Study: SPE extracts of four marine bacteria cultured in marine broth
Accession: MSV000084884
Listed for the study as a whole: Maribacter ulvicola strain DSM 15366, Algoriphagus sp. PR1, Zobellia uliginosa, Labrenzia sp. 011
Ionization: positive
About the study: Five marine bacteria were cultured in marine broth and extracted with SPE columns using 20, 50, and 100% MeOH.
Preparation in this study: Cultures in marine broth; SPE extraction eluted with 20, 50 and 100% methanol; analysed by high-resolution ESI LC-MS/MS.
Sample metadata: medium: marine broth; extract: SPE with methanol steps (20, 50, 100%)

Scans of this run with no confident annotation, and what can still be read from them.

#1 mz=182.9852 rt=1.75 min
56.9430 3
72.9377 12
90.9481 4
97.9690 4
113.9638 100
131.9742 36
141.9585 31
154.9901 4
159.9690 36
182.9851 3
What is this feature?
Reads as inorganic or metal-containing ion. Estimated probability 0.80.

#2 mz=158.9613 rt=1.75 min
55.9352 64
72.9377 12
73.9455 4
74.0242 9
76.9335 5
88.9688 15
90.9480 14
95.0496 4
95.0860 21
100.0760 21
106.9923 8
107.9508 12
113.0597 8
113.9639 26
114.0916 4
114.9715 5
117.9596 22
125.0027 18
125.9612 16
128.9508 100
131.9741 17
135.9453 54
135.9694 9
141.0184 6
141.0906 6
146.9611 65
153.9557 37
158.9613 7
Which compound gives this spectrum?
Reads as inorganic or metal-containing ion. Estimated probability 0.80.

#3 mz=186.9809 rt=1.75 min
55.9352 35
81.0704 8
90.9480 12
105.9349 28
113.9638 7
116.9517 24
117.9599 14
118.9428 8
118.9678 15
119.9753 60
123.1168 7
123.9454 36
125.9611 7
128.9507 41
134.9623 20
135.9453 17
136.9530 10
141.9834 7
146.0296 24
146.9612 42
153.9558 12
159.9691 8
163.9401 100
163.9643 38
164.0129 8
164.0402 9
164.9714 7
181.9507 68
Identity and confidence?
Reads as inorganic or metal-containing ion. Estimated probability 0.80.

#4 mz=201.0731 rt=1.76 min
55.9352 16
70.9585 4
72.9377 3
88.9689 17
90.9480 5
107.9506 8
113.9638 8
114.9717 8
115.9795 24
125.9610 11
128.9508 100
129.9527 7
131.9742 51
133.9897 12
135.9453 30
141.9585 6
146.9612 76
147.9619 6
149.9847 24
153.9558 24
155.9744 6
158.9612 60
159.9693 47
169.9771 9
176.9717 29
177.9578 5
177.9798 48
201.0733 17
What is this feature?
Reads as inorganic or metal-containing ion. Estimated probability 0.80.

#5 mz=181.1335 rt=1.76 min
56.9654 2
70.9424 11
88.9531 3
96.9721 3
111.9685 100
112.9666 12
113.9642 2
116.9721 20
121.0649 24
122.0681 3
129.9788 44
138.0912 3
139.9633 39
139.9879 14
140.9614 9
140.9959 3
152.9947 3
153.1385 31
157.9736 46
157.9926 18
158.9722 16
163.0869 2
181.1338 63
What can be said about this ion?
Ion formula probably C10H17N2O+. Much of the strong signal is not assigned to this ion.

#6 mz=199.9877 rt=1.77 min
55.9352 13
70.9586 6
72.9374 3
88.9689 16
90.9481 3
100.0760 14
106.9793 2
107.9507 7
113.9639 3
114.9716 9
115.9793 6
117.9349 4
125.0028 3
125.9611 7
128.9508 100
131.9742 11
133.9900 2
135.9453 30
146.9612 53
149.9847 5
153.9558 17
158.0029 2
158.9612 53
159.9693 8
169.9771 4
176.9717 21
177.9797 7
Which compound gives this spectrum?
Reads as inorganic or metal-containing ion. Estimated probability 0.80.

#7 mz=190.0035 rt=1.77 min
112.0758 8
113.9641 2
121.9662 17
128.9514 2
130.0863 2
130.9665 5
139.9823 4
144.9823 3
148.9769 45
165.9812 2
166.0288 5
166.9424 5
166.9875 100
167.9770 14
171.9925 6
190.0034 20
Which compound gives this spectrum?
Reads as inorganic or metal-containing ion. Estimated probability 0.80.

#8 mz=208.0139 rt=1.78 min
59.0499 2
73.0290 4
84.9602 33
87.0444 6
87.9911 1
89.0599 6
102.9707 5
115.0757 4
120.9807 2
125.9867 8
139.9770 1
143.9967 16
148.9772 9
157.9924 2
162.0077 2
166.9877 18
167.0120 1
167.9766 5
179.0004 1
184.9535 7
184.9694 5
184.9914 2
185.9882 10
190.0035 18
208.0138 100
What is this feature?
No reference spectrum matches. Ranked ion formulas (unconfirmed): C4H12KNO4P+ 0.08. Neutral losses: H2O to 190.0035, CH2O2 + H2O to 143.9967. By mass alone: 73.0290 C3H5O2+, 59.0499 C3H7O+.

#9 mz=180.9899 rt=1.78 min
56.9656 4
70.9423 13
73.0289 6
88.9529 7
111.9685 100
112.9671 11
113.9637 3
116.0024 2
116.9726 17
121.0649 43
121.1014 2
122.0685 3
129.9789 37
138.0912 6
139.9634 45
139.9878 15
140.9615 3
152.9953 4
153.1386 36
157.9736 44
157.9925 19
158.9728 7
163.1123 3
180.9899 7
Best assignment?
Reads as inorganic or metal-containing ion. Estimated probability 0.80.

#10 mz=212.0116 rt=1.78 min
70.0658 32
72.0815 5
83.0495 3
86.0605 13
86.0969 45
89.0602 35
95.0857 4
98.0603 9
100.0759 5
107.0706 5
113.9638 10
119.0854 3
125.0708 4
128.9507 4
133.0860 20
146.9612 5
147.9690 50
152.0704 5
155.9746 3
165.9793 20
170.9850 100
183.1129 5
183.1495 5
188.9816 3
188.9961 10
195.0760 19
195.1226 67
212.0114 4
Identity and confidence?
Reads as metal adduct ion. Estimated probability 0.66.

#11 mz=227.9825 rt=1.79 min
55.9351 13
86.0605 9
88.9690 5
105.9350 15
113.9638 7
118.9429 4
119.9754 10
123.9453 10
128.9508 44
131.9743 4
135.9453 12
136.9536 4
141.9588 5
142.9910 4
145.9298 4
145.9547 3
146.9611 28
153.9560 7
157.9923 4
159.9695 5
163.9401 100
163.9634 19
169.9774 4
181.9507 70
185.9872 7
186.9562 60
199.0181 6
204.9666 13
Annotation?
Reads as inorganic or metal-containing ion. Estimated probability 0.80.

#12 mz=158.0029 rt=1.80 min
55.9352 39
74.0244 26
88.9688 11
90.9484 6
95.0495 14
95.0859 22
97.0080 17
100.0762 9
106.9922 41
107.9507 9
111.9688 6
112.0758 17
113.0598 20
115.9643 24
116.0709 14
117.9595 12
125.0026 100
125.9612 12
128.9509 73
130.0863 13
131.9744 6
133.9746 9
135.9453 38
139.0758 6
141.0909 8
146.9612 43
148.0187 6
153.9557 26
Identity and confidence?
Probably not a sample metabolite as such: iron adduct ion, FeC5H10O2+. This scan alone may not settle the call. Estimated probability 0.95.

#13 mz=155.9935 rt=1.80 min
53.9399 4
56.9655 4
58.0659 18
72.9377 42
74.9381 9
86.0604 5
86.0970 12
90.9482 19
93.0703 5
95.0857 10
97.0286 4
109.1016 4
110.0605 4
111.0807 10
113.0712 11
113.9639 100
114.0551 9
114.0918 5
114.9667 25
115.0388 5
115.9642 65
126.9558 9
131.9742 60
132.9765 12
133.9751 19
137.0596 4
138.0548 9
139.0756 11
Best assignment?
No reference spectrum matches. Formula: undetermined.

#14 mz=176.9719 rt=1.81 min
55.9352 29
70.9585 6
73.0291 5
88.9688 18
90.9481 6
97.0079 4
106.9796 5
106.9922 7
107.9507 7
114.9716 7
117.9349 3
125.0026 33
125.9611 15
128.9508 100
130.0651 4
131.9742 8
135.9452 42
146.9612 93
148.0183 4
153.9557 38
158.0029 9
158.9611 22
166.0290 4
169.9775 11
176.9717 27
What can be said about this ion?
Reads as inorganic or metal-containing ion. Estimated probability 0.80.

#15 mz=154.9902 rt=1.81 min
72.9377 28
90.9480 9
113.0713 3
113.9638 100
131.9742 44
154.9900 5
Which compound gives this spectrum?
Reads as inorganic or metal-containing ion. Estimated probability 0.80.

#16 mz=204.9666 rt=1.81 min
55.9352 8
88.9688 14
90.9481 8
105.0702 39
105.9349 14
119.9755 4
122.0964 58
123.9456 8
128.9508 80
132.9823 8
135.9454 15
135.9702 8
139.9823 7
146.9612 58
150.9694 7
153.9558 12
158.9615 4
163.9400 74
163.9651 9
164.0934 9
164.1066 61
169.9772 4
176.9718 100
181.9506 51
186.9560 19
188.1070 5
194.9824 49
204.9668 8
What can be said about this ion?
Probably not a sample metabolite as such: iron adduct ion, FeC4H7NO5+. Estimated probability 0.95.

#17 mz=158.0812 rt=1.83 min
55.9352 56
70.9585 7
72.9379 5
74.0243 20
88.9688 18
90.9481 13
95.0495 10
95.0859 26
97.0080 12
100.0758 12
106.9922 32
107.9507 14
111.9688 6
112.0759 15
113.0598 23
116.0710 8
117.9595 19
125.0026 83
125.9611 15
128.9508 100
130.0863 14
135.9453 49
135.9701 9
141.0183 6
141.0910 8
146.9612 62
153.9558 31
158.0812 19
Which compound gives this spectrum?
Ion formula probably C7H12NO3+. Much of the strong signal is not assigned to this ion.

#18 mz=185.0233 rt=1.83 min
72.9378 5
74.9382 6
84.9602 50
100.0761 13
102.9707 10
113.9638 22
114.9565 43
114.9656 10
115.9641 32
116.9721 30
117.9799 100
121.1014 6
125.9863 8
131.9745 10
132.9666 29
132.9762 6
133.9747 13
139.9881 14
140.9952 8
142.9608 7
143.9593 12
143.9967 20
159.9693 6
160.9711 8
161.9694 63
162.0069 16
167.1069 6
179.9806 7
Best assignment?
Reads as inorganic or metal-containing ion. Estimated probability 0.80.

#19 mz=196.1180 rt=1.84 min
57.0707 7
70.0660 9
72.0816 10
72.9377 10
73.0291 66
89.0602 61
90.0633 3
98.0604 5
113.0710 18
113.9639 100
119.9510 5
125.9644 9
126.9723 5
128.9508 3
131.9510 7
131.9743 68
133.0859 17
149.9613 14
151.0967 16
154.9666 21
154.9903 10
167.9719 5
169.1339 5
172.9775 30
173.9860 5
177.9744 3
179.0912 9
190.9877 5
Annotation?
Composition C7H18NO5+; not identified further. Much of the strong signal is not assigned to this ion.
